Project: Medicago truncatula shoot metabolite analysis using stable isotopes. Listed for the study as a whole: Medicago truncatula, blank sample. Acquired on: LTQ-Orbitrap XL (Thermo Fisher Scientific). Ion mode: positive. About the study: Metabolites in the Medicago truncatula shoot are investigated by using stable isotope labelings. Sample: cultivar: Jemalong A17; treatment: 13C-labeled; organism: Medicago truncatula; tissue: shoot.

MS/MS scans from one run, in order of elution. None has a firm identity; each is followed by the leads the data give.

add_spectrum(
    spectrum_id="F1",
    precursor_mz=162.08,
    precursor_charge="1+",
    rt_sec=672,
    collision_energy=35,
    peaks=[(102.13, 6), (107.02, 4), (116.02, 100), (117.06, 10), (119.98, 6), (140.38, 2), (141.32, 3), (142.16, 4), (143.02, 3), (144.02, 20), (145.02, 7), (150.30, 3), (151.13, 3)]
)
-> Ion formula probably C6H12NO4+. The call may need more than this one scan.

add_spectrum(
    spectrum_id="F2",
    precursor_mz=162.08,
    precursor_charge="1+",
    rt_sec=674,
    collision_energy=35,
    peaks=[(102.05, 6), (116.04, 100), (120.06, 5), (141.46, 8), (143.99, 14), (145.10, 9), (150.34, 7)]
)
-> Ion formula probably C6H12NO4+. The call may need more than this one scan.

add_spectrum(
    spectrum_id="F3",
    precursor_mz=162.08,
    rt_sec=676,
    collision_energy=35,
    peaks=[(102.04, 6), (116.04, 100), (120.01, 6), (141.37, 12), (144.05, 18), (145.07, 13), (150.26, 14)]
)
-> Ion formula probably C6H12NO4+. The call may need more than this one scan.

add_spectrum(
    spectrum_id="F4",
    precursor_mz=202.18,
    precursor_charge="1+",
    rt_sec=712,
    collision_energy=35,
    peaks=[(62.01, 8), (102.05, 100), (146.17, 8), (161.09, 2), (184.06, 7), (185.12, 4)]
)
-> Ion formula probably C11H24NO2+. The call may need more than this one scan.

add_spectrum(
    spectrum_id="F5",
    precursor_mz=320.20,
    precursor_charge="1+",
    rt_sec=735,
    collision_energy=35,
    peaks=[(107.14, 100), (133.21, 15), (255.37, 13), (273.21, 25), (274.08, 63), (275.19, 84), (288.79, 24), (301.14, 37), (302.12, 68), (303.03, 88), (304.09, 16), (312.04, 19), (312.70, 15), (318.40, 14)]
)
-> Ion formula probably C22H26NO+. The call may need more than this one scan.

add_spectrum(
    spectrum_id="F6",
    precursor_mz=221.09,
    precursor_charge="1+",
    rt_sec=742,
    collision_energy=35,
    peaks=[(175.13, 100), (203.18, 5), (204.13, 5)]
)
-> Ion formula probably C11H13N2O3+. The call may need more than this one scan.

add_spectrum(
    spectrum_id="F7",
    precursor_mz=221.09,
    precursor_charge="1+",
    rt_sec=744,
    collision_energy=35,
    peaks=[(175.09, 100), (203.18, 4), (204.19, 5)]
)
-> Ion formula probably C11H13N2O3+. The call may need more than this one scan.

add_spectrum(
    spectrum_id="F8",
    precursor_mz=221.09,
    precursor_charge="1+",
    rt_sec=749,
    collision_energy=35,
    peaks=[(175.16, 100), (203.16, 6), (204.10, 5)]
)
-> Ion formula probably C11H13N2O3+. The call may need more than this one scan.

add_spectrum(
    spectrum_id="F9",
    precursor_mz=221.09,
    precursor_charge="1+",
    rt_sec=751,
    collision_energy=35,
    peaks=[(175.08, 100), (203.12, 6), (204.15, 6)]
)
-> Ion formula probably C11H13N2O3+. The call may need more than this one scan.

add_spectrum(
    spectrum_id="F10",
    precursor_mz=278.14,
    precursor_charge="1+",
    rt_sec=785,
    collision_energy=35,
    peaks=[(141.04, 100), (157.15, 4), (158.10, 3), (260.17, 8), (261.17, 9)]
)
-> Ion formula probably C15H20NO4+. The call may need more than this one scan.

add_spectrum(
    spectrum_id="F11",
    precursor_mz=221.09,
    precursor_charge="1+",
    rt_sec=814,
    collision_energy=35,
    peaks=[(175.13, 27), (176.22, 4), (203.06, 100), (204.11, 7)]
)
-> Ion formula probably C11H13N2O3+. The call may need more than this one scan.

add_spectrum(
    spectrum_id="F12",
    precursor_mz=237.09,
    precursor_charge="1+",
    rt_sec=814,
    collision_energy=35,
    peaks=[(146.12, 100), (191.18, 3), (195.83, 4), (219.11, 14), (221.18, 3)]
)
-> Ion formula probably C11H13N2O4+. The call may need more than this one scan.

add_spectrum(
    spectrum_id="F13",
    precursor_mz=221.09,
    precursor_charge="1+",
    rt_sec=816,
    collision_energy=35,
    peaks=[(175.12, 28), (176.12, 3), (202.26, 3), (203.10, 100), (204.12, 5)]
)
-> Ion formula probably C11H13N2O3+. The call may need more than this one scan.

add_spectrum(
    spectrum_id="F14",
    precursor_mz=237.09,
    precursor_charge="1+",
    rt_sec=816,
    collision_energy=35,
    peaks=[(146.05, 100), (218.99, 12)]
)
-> Ion formula probably C11H13N2O4+. The call may need more than this one scan. Estimated probability 0.79.
Chance of each structure for C11H12N2O4 [M+H]+: 3-(3-hydroxy-2-oxo-2,3-dihydro-1H-indol-3-yl)-alanine, NC(CC1(O)C(=O)Nc2ccccc21)C(=O)O (25%) | O=C(O)C(Cc1c[nH]c2ccc(O)cc12)NO (4%) | Formylkynurenine, NC(CC(=O)c1ccccc1NC=O)C(=O)O (3%) | something else (68%)

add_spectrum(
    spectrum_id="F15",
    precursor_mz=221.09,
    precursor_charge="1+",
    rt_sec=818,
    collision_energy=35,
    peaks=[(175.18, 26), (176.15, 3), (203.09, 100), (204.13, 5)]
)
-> Ion formula probably C11H13N2O3+. The call may need more than this one scan.

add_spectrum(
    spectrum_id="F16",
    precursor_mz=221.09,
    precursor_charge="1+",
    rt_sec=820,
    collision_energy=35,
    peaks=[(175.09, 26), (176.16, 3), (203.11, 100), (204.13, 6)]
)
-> Ion formula probably C11H13N2O3+. The call may need more than this one scan.

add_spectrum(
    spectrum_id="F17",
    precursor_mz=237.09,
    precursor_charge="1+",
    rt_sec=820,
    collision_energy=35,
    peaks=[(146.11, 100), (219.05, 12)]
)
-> Ion formula probably C11H13N2O4+. The call may need more than this one scan.

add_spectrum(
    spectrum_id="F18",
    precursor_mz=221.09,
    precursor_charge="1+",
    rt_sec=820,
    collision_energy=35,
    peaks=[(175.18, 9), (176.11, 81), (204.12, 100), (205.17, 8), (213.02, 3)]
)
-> Ion formula probably C11H13N2O3+. The call may need more than this one scan.

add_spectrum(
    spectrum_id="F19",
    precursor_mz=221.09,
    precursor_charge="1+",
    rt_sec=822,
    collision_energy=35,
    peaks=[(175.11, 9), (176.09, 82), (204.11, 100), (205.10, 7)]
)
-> Ion formula probably C11H13N2O3+. The call may need more than this one scan.

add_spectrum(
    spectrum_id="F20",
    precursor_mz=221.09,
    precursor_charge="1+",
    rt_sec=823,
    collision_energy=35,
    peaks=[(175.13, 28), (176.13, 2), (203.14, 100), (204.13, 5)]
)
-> Ion formula probably C11H13N2O3+. The call may need more than this one scan.

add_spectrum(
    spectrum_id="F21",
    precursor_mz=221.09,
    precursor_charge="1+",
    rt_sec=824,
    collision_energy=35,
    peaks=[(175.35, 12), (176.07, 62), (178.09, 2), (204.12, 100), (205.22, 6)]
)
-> Ion formula probably C11H13N2O3+. The call may need more than this one scan.

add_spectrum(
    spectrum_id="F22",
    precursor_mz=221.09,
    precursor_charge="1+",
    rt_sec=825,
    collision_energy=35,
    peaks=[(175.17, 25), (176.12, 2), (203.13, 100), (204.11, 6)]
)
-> Ion formula probably C11H13N2O3+. The call may need more than this one scan.

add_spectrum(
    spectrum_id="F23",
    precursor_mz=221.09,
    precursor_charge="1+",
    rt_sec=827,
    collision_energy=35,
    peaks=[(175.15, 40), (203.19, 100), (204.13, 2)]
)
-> Ion formula probably C11H13N2O3+. The call may need more than this one scan.

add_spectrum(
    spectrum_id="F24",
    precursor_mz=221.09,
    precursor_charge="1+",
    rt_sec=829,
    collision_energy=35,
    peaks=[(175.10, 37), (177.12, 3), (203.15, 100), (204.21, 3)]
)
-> Ion formula probably C11H13N2O3+. The call may need more than this one scan.

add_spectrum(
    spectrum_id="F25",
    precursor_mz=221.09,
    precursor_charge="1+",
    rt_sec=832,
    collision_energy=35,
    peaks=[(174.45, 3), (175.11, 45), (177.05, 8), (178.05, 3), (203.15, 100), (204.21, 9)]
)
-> Ion formula probably C11H13N2O3+. The call may need more than this one scan.

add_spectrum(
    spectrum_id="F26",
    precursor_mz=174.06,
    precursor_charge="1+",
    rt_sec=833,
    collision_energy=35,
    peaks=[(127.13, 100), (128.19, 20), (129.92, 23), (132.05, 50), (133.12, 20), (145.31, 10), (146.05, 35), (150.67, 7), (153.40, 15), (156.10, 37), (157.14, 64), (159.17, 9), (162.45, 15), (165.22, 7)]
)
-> Ion formula probably C10H8NO2+. The call may need more than this one scan.

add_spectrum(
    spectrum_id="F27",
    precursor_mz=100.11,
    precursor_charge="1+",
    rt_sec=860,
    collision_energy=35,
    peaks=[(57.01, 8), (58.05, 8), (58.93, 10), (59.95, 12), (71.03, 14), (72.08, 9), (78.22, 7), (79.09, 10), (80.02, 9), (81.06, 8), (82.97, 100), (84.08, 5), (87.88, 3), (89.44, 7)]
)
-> Ion formula probably C6H14N+. The call may need more than this one scan.

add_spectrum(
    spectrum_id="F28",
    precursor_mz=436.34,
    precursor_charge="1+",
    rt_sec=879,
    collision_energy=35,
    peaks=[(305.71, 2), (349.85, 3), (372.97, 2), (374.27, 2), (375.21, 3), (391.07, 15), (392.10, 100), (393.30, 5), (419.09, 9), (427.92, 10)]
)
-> Ion formula probably C26H46NO4+. The call may need more than this one scan.

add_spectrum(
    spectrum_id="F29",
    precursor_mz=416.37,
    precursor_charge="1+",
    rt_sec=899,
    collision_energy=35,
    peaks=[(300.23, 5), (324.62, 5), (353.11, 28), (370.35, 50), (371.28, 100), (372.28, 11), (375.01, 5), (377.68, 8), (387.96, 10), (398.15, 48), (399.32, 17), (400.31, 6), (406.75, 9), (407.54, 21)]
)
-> Ion formula probably C24H50NO4+. The call may need more than this one scan.
